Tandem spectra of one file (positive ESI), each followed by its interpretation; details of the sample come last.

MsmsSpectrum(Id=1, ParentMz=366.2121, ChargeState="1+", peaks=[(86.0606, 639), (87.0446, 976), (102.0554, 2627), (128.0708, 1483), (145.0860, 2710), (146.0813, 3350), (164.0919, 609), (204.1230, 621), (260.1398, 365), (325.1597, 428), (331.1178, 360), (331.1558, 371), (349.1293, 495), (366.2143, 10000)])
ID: Tentative composition C16H32NO8+. Another ion of the same compound would help confirm this. Estimated probability 0.57. It comes off at 262 s.
Annotated peaks: 86.0606 C4H8NO+ | 87.0446 C4H7O2+ | 102.0554 C4H8NO2+ | 128.0708 C6H10NO2+ | 145.0860 C7H13O3+ | 146.0813 C6H12NO3+ | 164.0919 C6H14NO4+ | 204.1230 C9H18NO4+ | 366.2143 C16H32NO8+ (precursor)

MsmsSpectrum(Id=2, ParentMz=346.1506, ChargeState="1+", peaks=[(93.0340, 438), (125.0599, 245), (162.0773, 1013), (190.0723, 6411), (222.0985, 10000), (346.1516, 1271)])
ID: Formula candidates: C16H20N5O4+ (100% of fragment height); C16H28NO3S2+ (87% of fragment height). If right, neutral C16H19N5O4, [M+H]+. Under C16H20N5O4+: fragments: 222.0985 C9H12N5O2+, 190.0723 C8H8N5O+, 93.0340 C6H5O+. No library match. It comes off at 262 s.

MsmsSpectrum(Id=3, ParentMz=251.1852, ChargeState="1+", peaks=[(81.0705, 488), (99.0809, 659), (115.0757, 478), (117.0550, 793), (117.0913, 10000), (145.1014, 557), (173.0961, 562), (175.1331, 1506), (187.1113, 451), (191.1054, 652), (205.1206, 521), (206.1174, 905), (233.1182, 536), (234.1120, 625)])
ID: Formula candidates: C12H27O5+ (50% of fragment height). If right, neutral C12H26O5, [M+H]+. Under C12H27O5+: fragments: 175.1331 C9H19O3+, 117.0913 C6H13O2+, 117.0550 C5H9O3+, 115.0757 C6H11O2+, 99.0809 C6H11O+, 81.0705 C6H9+. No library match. It comes off at 265 s.

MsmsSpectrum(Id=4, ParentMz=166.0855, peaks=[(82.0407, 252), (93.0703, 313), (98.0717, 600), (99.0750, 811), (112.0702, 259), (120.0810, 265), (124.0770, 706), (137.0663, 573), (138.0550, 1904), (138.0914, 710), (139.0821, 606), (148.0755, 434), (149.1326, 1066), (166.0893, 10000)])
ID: Mass differences fit H2O to 148.0755, CO to 138.0914, C2H4 to 138.0550, CH2O2 to 120.0810. Low-mass fragments fit 148.0755 C9H10NO+, 138.0914 C8H12NO+, 138.0550 C7H8NO2+, 120.0810 C8H10N+, 98.0717 C4H8N3+, 93.0703 C7H9+. No formula scored well. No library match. It comes off at 266 s.

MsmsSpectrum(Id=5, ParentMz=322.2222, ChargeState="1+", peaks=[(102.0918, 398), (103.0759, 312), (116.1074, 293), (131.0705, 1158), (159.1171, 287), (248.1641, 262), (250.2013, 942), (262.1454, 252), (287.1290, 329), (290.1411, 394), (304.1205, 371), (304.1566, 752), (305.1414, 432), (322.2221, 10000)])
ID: Tentative composition C15H32NO6+. Another ion of the same compound would help confirm this. It comes off at 266 s.

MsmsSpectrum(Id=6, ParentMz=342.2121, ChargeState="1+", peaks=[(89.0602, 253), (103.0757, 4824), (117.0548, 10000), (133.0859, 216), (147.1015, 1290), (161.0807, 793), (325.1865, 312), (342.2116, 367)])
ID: [M+NH4]+ of C14H28O8; best candidate, uncertain: COCCOCCOCCOCCOCCOCC(=O)OC. Likely class: Carboxylic acids and derivatives. Estimated probability 0.62. It comes off at 267 s.
Annotated peaks: 103.0757 C5H11O2+ | 117.0548 C5H9O3+ | 147.1015 C7H15O3+ | 161.0807 C7H13O4+ | 342.2116 C14H32NO8+ (precursor)
Structure candidates for C14H28O8 [M+NH4]+, most likely first: COCCOCCOCCOCCOCCOCC(=O)OC, p=62% | none of these, p=38%

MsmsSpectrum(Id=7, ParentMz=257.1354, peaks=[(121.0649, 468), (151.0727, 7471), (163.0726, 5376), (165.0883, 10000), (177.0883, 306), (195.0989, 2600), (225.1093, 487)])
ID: Tentative composition C9H17N6O3+. Estimated probability 0.64. It comes off at 269 s.
Annotated peaks: 163.0726 C6H7N6+ (loss of C3H10O3) | 165.0883 C6H9N6+ (loss of C3H8O3) | 195.0989 C7H11N6O+ (loss of C2H6O2) | 225.1093 C8H13N6O2+ (loss of CH4O)
Structure candidates for C9H16N6O3 [M+H]+, most likely first: COCNc1nc(NCC=O)nc(NCOC)n1, p=11% | N-[4,6-bis(methoxymethylamino)-1,3,5-triazin-2-yl]acetamide, COCNc1nc(NCOC)nc(NC(C)=O)n1, p=5% | none of these, p=84%

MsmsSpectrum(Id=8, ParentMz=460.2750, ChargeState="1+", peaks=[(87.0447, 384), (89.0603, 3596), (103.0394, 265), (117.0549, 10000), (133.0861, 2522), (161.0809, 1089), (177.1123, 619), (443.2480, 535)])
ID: [M+NH4]+ of C19H38O11, probably COC(=O)COCCOCCOCCOCCOCCOCCOCCOCCO. Estimated probability 0.74. It comes off at 269 s.
Annotated peaks: 89.0603 C4H9O2+ from *CCOCCO | 117.0549 C5H9O3+ | 133.0861 C6H13O3+ from *CCOCCOCCO | 161.0809 C7H13O4+ | 177.1123 C8H17O4+ from *CCOCCOCCOCCO
Structure candidates for C19H38O11 [M+NH4]+, most likely first: COC(=O)COCCOCCOCCOCCOCCOCCOCCOCCO, p=74% | O=C(O)CCOCCOCCOCCOCCOCCOCCOCCOCCO, p=5% | none of these, p=21%

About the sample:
Source given for the study: environmental samples
Instrument: Q Exactive
Preparation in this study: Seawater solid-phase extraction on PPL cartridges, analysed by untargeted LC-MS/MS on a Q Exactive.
Extract: PPL solid-phase extraction
Material: coastal sea water DOM
Data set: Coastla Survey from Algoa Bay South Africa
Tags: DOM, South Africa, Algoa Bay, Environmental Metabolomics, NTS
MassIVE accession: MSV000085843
